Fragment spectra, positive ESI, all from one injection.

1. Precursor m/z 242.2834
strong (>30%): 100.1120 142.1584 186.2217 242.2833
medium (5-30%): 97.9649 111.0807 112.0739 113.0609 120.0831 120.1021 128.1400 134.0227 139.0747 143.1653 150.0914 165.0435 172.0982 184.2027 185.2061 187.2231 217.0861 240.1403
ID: Tentatively Tetrabutylammonium, CCCC[N+](CCCC)(CCCC)CCCC (C16H36N, [M]+). Elutes at 1.9 min.

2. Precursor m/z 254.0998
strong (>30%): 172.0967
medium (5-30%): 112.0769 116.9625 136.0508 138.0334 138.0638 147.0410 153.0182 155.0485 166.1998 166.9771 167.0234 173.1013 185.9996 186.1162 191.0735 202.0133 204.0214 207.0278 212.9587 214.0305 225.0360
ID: Tentative formulas, best first: C12H16NO5+ (44% of fragment height). Elutes at 1.4 min.

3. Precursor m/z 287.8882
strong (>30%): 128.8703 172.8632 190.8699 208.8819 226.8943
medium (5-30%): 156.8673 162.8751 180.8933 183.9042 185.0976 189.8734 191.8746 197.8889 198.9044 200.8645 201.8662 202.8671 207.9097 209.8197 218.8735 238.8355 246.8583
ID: No confident match or formula. Elutes at 20.0 min.

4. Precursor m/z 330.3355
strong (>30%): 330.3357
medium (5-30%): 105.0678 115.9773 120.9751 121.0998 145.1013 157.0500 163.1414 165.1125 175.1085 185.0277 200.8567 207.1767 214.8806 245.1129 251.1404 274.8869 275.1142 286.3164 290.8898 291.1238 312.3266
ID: Tentative composition C20H44NO2+. This scan alone may not settle the call. Elutes at 2.4 min.

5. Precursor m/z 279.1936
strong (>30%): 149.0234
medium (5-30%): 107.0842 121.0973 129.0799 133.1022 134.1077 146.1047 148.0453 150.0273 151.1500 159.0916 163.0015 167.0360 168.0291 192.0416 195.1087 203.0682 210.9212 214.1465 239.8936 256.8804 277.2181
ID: Low-mass fragments fit 151.1500 C11H19+. Tentative formulas, best first: C17H27O3+ (33% of fragment height). Elutes at 14.4 min.

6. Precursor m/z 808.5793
strong (>30%): 146.9823 [C2H5NaO4P+] 603.5403 [C39H71O4+] 625.5129 749.5074 [C41H75NaO8P+ loss of C3H9N] 808.5843 [precursor]
medium (5-30%): 111.1247 135.1134 164.9880 165.0128 166.0665 [C12H8N+] 221.1141 [C11H18NaO3+] 267.2614 284.8095 347.7853 437.1865 448.7089 476.9602 504.4163 [C28H59NO4P+] 601.7844 609.3812 626.5269 750.5124
ID: A weak lead: PC 36:2, C44H84NO8P, [M+Na]+. (p = 0.64). Elutes at 7.1 min.

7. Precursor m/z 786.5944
strong (>30%): 184.0725 [C5H15NO4P+]
medium (5-30%): 125.0003 [C2H6O4P+] 136.9447 163.0702 164.9285 182.0411 185.0779 186.0782 248.0250 254.1101 295.1873 [C17H27O4+] 310.1150 364.8303 373.0698 414.1816 445.1831 449.9224 469.1393 469.1866 492.9726 553.1952 558.0400
ID: Tentative composition C44H85NO8P+. Class: Glycerophospholipids. (p = 0.74). Elutes at 10.2 min.

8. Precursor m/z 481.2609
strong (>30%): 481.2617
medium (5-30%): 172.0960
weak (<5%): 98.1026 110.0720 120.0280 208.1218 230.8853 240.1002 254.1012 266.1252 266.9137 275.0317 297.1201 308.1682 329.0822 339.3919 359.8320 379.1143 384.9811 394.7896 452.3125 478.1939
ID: Tentative composition C20H42NaO11+. This ion alone may not settle the call. Elutes at 1.4 min.

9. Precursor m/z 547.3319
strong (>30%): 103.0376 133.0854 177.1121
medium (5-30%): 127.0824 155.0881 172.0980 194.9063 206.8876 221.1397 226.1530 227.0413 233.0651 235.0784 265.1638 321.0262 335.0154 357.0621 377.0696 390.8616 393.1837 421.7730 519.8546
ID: [M+H]+ of C24H50O13, probably dodecaethylene glycol, OCCOCCOCCOCCOCCOCCOCCOCCOCCOCCOCCOCCO. Some main peaks are unassigned, so the spectrum may be mixed. Elutes at 1.5 min.

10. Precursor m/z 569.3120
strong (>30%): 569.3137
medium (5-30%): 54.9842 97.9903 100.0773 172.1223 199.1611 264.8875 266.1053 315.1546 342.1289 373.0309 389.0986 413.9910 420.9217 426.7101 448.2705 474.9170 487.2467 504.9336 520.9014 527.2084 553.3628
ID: Tentative composition C24H50NaO13+. This ion alone may not settle the call. Elutes at 13.5 min.

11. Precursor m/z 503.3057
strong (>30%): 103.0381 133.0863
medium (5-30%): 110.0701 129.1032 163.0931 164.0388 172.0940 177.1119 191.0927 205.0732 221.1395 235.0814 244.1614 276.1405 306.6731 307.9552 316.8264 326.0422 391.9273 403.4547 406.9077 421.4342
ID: Low-mass fragments fit 103.0381 C4H7O3+. Elutes at 1.4 min.

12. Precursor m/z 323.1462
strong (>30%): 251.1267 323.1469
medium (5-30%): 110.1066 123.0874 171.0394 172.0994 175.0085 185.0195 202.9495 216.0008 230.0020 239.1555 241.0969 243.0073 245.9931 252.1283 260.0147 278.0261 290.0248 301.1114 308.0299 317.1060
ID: Not annotated. Elutes at 6.2 min.

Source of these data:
Instrument: maXis
Study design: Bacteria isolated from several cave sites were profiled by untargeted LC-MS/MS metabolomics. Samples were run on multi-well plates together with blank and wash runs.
Run type: blank
Data set: Cave Bacteria Metabolic Profiling
